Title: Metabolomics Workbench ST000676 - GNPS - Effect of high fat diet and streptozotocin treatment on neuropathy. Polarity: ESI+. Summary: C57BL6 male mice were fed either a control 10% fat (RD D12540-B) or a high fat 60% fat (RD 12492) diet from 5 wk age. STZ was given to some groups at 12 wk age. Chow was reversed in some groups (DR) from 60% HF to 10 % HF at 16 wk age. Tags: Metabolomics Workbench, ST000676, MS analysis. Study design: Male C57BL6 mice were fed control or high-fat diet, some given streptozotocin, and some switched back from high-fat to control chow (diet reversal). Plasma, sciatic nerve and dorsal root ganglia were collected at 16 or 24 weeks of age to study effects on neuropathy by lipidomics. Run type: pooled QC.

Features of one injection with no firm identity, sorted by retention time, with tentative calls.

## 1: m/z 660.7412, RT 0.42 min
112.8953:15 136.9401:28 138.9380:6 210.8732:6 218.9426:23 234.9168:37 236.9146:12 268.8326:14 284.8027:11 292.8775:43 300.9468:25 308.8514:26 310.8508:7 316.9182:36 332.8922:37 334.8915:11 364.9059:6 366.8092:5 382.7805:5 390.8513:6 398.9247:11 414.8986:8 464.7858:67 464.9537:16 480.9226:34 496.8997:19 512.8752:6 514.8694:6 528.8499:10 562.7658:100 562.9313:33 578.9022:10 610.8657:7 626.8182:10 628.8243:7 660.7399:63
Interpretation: Reads as inorganic or metal-containing ion.

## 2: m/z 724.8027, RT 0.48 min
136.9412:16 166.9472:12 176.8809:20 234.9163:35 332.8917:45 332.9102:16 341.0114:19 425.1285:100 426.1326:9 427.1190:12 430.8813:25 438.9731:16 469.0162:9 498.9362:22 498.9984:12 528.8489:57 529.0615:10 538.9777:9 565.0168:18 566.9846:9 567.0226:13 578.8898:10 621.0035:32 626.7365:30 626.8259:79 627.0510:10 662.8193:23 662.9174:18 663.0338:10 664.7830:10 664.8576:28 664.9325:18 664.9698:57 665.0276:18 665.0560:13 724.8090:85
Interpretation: Precursor loses C2H4O2 to 664.7830, H3PO4 to 626.8259.

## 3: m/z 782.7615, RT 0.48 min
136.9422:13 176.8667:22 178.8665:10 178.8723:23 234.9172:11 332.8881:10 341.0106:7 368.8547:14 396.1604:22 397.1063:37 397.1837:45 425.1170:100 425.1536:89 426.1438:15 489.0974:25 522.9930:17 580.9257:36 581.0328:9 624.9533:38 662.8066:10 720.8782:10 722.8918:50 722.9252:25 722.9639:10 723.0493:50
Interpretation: Best ion formula, uncertain: C49H100NO5+.

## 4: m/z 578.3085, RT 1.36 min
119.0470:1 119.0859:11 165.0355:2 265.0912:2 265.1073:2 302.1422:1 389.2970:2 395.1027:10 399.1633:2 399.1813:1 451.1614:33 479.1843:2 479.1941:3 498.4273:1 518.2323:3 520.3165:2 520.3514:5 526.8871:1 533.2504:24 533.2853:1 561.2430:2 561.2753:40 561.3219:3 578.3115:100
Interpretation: Precursor loses C2H7N to 533.2504. By mass alone: 119.0859 C9H11+.

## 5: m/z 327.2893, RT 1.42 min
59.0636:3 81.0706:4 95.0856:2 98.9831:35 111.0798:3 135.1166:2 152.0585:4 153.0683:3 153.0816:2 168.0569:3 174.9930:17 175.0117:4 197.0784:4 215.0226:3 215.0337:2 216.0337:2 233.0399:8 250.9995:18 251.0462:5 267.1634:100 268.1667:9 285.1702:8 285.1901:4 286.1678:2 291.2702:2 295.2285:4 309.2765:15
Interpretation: Best ion formula, uncertain: C20H39O3+. This ion alone may not settle the call.

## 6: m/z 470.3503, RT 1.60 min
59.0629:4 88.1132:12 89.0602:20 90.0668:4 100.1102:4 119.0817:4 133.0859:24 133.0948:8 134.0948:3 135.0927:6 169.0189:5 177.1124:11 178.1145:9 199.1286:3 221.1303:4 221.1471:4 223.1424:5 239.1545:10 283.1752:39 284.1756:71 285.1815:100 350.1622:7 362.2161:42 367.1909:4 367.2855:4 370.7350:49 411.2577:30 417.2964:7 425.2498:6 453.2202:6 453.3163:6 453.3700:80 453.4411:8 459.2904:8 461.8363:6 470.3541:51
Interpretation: By mass alone: 133.0859 C6H13O3+, 89.0602 C4H9O2+. Commonly read as 133.0859 (polyethylene glycol unit), 89.0602 (polyethylene glycol unit), though other structures fit.

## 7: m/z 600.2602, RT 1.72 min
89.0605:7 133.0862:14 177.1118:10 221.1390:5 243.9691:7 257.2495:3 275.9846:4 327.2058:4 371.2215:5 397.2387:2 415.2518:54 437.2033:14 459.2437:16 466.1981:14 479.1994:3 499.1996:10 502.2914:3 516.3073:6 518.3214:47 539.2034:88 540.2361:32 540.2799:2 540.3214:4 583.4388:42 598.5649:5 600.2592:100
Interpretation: Precursor loses C2H4O2 to 540.2361. By mass alone: 133.0862 C6H13O3+, 89.0605 C4H9O2+. Commonly read as 133.0862 (polyethylene glycol unit), though other structures fit.

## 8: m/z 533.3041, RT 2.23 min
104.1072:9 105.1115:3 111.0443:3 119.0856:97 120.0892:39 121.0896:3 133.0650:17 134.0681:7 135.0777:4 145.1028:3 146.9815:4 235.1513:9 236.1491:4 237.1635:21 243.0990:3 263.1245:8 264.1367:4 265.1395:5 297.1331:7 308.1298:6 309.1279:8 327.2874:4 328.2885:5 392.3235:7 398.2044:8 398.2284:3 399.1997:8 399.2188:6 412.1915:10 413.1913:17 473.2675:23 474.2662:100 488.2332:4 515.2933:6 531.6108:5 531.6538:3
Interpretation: By mass alone: 119.0856 C9H11+, 104.1072 C5H14NO+.

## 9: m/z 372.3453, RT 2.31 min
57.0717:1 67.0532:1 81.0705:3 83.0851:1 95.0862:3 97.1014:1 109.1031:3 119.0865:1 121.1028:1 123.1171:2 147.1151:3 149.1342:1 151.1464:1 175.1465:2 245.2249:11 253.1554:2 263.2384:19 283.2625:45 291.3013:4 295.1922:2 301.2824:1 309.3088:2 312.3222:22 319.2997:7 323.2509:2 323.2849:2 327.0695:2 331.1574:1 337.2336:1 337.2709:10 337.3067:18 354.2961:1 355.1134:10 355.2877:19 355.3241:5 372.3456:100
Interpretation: Best ion formula, uncertain: C22H46NO3+.

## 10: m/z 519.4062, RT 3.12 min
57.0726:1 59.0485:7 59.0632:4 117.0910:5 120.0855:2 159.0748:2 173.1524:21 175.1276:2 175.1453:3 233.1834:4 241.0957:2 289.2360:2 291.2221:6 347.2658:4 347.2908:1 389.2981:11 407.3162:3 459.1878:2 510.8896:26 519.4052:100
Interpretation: By mass alone: 117.0910 C6H13O2+, 59.0485 C3H7O+.

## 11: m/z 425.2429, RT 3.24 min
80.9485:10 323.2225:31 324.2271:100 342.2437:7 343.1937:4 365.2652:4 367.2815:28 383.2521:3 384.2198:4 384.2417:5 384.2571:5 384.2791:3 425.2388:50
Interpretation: Candidate ion formulas, none certain: C25H33N2O4+ 0.12.

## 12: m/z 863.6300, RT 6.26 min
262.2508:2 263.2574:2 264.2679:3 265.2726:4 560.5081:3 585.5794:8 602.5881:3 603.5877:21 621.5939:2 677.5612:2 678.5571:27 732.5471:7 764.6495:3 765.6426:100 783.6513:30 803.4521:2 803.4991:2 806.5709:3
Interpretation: Best ion formula, uncertain: C49H88N2O8P+. This ion alone may not settle the call.

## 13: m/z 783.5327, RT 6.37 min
86.0970:3 124.9992:7[C2H6O4P+] 184.0724:100[C5H15NO4P+] 185.0749:41 496.3402:2 497.3417:3 781.0754:14
Interpretation: Probably PC 34:6;O, C42H72NO9P, as [M+NH4]+.

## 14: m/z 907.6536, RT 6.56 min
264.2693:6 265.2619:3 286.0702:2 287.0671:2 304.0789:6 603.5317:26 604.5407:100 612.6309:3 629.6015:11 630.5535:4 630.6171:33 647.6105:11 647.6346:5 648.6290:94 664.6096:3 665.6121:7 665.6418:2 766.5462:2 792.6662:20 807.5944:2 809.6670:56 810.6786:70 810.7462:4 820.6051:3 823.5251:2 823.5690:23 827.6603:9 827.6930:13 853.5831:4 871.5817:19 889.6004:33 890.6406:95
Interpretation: A weak lead: SHexCer 42:3;O2, C48H89NO11S, [M+NH4]+. The selected precursor is its M+2 isotope peak.

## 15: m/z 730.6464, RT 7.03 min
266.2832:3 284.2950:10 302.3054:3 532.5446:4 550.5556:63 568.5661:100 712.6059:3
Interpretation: Candidate ion formulas, none certain: C43H89NO5P+ 0.37.

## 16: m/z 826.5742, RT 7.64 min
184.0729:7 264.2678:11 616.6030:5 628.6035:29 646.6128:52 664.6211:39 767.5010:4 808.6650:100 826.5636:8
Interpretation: Best ion formula, uncertain: C47H82NNaO7P+. This ion alone may not settle the call.
